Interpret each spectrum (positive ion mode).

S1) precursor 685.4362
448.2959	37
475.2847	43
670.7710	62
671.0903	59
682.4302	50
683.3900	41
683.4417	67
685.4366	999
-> Best ion formula, uncertain: C42H63NaO4P+. Another ion of the same compound would help confirm this. It comes off at 12.0 min.

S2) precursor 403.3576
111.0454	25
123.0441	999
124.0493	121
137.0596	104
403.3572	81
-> C27H47O2+; most likely C27H46O2 as [M+H]+. No structure assigned. Estimated probability 0.71. It comes off at 10.1 min.
Peak formulas, by exact mass: 403.3572 C27H47O2+ precursor | 137.0596 C8H9O2+ | 123.0441 C7H7O2+
Candidates for C27H46O2 [M+H]+, with the chance of each: CCCCCCCCCCCCCCCCCCCCCC1=CC(=O)C=CC1=O (in silico) (0.14) | 2-henicos-1-enylbenzene-1,3-diol, CCCCCCCCCCCCCCCCCCCC=Cc1c(O)cccc1O (0.06) | not listed (0.80)

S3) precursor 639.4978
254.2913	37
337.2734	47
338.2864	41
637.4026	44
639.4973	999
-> Best ion formula, uncertain: C41H67O5+. It comes off at 11.6 min.

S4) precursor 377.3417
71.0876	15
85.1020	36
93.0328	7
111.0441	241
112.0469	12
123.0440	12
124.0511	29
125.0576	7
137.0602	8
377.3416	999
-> Likely 5-Nonadecylresorcinol, CCCCCCCCCCCCCCCCCCCc1cc(O)cc(O)c1 or a close isomer (C25H44O2, [M+H]+). Likely class: Phenols. Estimated probability 0.75. It comes off at 10.1 min.
Peak formulas, by exact mass: 377.3416 C25H45O2+ precursor | 123.0440 C7H7O2+ | 111.0441 C6H7O2+ | 85.1020 C6H13+
Candidates for C25H44O2 [M+H]+, with the chance of each: 5-Nonadecylresorcinol, CCCCCCCCCCCCCCCCCCCc1cc(O)cc(O)c1 (0.75) | not listed (0.25)

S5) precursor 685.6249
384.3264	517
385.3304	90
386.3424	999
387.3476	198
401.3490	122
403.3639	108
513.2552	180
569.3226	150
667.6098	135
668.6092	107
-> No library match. Candidate ion formulas, none certain: C44H81N2O3+ 0.08. It comes off at 11.1 min.

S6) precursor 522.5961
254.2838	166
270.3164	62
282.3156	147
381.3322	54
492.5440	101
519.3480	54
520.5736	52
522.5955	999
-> [M]+ of C36H76N; a weak lead is didecyl(dioctyl)azanium, CCCCCCCCCC[N+](CCCCCCCC)(CCCCCCCC)CCCCCCCCCC or something close to it. Likely class: Organonitrogen compounds. Estimated probability 0.51. It comes off at 12.4 min.
Peak formulas, by exact mass: 522.5955 C36H76N+ precursor | 282.3156 C19H40N+ | 270.3164 C18H40N+ | 254.2838 C17H36N+

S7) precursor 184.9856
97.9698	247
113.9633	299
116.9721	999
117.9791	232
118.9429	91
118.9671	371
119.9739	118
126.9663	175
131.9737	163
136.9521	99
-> Reads as inorganic or metal-containing ion. Estimated probability 0.80. It comes off at 13.3 min.

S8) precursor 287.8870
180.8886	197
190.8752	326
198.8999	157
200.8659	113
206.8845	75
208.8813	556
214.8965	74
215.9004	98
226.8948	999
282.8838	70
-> Reads as inorganic or metal-containing ion. Estimated probability 0.80. It comes off at 13.5 min.

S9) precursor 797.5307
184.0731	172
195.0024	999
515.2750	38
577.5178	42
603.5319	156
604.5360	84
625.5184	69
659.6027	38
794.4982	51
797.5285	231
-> C42H79NaO10P+; most likely C42H79O10P as [M+Na]+. No structure assigned. Likely class: Glycerophospholipids. Estimated probability 0.90. It comes off at 10.0 min.
Peak formulas, by exact mass: 603.5319 C37H72NaO4+ | 195.0024 C3H9NaO6P+ | 184.0731 C9H12O4+•

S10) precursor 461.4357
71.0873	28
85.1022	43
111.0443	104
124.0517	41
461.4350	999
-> Best ion formula, uncertain: C31H57O2+. Estimated probability 0.74. It comes off at 11.7 min.
Peak formulas, by exact mass: 461.4350 C31H57O2+ precursor | 124.0517 C7H8O2+• | 111.0443 C6H7O2+ | 85.1022 C6H13+

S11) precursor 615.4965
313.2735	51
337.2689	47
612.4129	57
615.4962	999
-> Best ion formula, uncertain: C37H68NaO5+. It comes off at 12.1 min.

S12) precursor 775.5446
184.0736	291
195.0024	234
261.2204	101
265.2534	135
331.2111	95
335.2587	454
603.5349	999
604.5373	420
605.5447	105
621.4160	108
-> Best ion formula, uncertain: C42H80O10P+. Estimated probability 0.58. It comes off at 10.2 min.
Peak formulas, by exact mass: 621.4160 C32H62O9P+ | 603.5349 C39H71O4+ | 335.2587 C21H35O3+ | 331.2111 C17H31O6+ | 265.2534 C18H33O+ | 261.2204 C18H29O+ | 184.0736 C9H12O4+•

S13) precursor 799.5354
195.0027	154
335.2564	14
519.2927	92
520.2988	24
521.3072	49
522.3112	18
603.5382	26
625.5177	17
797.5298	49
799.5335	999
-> Best ion formula, uncertain: C42H79NaO10P+. It comes off at 10.5 min.

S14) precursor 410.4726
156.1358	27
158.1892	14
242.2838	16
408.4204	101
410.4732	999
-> Best ion formula, uncertain: C28H60N+. This scan alone may not settle the call. It comes off at 11.0 min.

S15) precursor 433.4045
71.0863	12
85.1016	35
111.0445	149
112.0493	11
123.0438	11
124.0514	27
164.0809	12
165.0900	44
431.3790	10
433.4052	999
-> [M+H]+ of C29H52O2; a weak lead is 5-Tricosyl-1,3-benzenediol, CCCCCCCCCCCCCCCCCCCCCCCc1cc(O)cc(O)c1 or something close to it. Likely class: Phenols. Estimated probability 0.62. It comes off at 11.1 min.
Peak formulas, by exact mass: 433.4052 C29H53O2+ precursor | 124.0514 C7H8O2+• | 123.0438 C7H7O2+ | 111.0445 C6H7O2+ | 85.1016 C6H13+ | 71.0863 C5H11+
Candidates for C29H52O2 [M+H]+, with the chance of each: 5-Tricosyl-1,3-benzenediol, CCCCCCCCCCCCCCCCCCCCCCCc1cc(O)cc(O)c1 (0.62) | 4-tricosylbenzene-1,3-diol, CCCCCCCCCCCCCCCCCCCCCCCc1ccc(O)cc1O (0.09) | not listed (0.29)

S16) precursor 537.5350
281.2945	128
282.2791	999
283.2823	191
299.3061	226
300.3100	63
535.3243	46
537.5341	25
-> [M+H]+ of C34H68N2O2; a weak lead is N-[2-(hexadecanoylamino)ethyl]hexadecanamide, CCCCCCCCCCCCCCCC(=O)NCCNC(=O)CCCCCCCCCCCCCCC or something close to it. Likely class: Fatty Acyls. Estimated probability 0.68. It comes off at 11.9 min.
Peak formulas, by exact mass: 537.5341 C34H69N2O2+ precursor | 299.3061 C18H39N2O+ | 282.2791 C18H36NO+ | 281.2945 C18H37N2+
Candidates for C34H68N2O2 [M+H]+, with the chance of each: N-[2-(hexadecanoylamino)ethyl]hexadecanamide, CCCCCCCCCCCCCCCC(=O)NCCNC(=O)CCCCCCCCCCCCCCC (0.68) | not listed (0.32)

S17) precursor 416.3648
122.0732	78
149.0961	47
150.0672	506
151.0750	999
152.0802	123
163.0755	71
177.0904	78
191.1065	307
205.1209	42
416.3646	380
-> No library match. Candidate ion formulas, none certain: C24H51NO2P+ 0.09. It comes off at 10.9 min.

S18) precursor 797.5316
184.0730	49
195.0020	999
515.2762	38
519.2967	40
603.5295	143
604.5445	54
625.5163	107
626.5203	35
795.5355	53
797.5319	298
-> Ion formula C42H79NaO10P+; adduct and structure open. It comes off at 10.6 min.

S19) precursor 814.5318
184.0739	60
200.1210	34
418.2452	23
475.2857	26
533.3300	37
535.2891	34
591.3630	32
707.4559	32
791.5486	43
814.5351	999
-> Best ion formula, uncertain: C45H78NNaO8P+. Another ion of the same compound would help confirm this. Estimated probability 0.64. It comes off at 10.6 min.
Peak formulas, by exact mass: 814.5351 C45H78NNaO8P+ precursor | 791.5486 C45H78NO8P+• | 707.4559 C39H66NO8P+• | 533.3300 C30H48NO5P+•

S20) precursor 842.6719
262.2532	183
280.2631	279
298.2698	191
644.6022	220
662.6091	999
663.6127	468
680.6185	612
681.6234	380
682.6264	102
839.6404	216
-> A weak lead: HexCer 42:2;O4, C48H91NO10, [M+H]+. Estimated probability 0.63. It comes off at 11.4 min.
Peak formulas, by exact mass: 681.6234 C46H81O3+ | 680.6185 C42H82NO5+ | 662.6091 C42H80NO4+ | 644.6022 C42H78NO3+ | 280.2631 C18H34NO+ | 262.2532 C18H32N+

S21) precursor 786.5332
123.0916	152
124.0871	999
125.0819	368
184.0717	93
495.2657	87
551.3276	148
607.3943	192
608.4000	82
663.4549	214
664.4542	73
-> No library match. No confident formula. Small ions: 125.0819 C5H9N4+, 124.0871 C6H10N3+, 123.0916 C7H11N2+. It comes off at 11.8 min.

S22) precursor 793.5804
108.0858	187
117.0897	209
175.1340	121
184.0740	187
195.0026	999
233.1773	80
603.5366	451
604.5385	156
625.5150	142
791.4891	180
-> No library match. No confident formula. It comes off at 10.3 min.

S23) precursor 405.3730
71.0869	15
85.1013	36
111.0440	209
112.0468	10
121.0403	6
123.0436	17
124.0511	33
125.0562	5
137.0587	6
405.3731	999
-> Likely 5-henicosylbenzene-1,3-diol, CCCCCCCCCCCCCCCCCCCCCc1cc(O)cc(O)c1 or a close isomer (C27H48O2, [M+H]+). Likely class: Phenols. Estimated probability 0.72. It comes off at 10.6 min.
Peak formulas, by exact mass: 405.3731 C27H49O2+ precursor | 123.0436 C7H7O2+ | 111.0440 C6H7O2+ | 85.1013 C6H13+
Candidates for C27H48O2 [M+H]+, with the chance of each: 5-henicosylbenzene-1,3-diol, CCCCCCCCCCCCCCCCCCCCCc1cc(O)cc(O)c1 (0.72) | not listed (0.28)

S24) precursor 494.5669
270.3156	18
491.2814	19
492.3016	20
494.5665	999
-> Best ion formula, uncertain: C34H72N+. It comes off at 11.8 min.

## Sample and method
Source given for the study: food metagenome
Instrument: maXis
Study design: Global FoodOmics survey of grain, nut, seed and legume foods, each extracted with ethanol and profiled by untargeted LC-MS/MS. The runs compare food types; no intervention is applied.
Preparation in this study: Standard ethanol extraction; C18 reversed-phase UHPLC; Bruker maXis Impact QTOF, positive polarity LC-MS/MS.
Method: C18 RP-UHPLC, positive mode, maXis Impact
Extract: ethanol
Title: GFOP - Food - Plate11 grain nut
Keywords: Global FoodOmics, GFOP, food, grain, nut, metabolome
